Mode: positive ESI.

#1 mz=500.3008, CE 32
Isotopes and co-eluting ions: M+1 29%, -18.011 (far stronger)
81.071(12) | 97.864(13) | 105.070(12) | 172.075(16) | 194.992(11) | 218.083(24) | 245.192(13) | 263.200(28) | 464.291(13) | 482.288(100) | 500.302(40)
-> Composition C29H42NO6+; not identified further. A better scan would help confirm this. RT = 12.3 min

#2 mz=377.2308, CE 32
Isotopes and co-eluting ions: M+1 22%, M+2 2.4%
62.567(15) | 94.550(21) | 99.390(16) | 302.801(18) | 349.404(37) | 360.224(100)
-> Composition C20H34NaO5+; not identified further. A better scan would help confirm this. Some main peaks are unassigned, so the spectrum may be mixed. RT = 12.3 min

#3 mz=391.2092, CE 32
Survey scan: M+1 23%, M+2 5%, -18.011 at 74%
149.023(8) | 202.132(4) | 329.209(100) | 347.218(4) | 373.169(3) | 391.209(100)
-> Assigned ions: 329.209 C19H30NaO3+, 149.023 C8H5O3+. Likely formula C20H32O6 ([M+Na]+, ion C20H32NaO6+). Estimated probability 0.78. RT = 12.3 min

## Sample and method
Organism or sample type: Homo sapiens
Mass spectrometer: Thermo Q Exactive HF-X Orbitrap
This injection: material: seminal plasma; clinical group: normal semen quality; birth outcome: Not-live birth; chromatography: Reversed phase; Acquity UPLC HSS T3 C18 (100 x 2.1mm, 1.8um); seminal quality: NSQ
Title: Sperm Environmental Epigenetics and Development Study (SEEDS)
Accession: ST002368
